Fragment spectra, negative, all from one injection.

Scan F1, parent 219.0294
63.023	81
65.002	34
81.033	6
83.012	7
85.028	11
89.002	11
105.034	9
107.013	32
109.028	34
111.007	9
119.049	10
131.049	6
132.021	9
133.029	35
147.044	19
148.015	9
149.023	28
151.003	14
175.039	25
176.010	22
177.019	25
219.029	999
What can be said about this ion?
Precursor loses C2H2O to 177.019, CO2 to 175.039, C3H2O3 to 133.029. No confident formula. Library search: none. Collision energy 27.5.

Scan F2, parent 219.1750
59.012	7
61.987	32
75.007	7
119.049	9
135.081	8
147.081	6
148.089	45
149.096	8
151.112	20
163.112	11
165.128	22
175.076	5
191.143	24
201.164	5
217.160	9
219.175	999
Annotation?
Precursor loses H2O to 201.164, C2H4 to 191.143, C4H8 to 163.112, C5H8 to 151.112. Small ions: 148.089 C8H10N3-. No confident formula. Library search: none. Collision energy 27.5.

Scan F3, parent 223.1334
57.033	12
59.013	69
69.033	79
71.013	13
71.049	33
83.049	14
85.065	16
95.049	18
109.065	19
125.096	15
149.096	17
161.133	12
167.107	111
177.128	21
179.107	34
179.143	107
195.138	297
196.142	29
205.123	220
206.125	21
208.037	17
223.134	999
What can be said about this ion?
Precursor loses H2O to 205.123, CO to 195.138, CO2 to 179.143. No confident formula. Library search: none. Collision energy 27.5.

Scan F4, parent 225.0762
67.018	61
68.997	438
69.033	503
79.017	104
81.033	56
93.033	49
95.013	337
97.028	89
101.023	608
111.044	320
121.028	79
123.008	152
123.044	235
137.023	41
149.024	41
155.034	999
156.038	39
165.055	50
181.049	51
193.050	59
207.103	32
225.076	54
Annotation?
Tentative composition C11H13O5-. Collision energy 27.5.

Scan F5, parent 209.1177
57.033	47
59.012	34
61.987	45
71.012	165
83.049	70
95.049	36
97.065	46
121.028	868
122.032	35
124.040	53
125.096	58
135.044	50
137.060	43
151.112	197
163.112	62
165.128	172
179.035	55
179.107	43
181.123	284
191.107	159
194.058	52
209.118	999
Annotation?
Tentative composition C12H17O3-. This spectrum alone may not be enough to confirm it. Collision energy 27.5.

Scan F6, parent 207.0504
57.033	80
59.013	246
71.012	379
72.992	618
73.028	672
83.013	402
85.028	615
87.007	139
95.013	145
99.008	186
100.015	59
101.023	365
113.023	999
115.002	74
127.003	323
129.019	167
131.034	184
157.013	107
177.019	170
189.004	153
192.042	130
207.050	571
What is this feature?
Tentative composition C7H11O7-. This spectrum alone may not be enough to confirm it. Collision energy 27.5.

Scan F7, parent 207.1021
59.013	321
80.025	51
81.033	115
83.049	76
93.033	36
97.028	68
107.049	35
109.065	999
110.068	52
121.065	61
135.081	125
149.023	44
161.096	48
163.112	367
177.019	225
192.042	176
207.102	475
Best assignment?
Precursor loses CO2 to 163.112. No confident formula. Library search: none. Collision energy 27.5.

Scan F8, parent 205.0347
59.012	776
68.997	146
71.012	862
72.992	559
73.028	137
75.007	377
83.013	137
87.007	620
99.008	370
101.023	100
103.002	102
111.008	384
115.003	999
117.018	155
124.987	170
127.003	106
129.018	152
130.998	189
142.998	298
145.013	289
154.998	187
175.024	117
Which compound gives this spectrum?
Tentative composition C7H9O7-. This spectrum alone may not be enough to confirm it. Collision energy 27.5.

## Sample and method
Organism listed for the study: Lonicera japonica
Acquired on: Q Exactive
Data set: Reference metabolome of Lonicera japonica, several tissues, redundant spectra removed
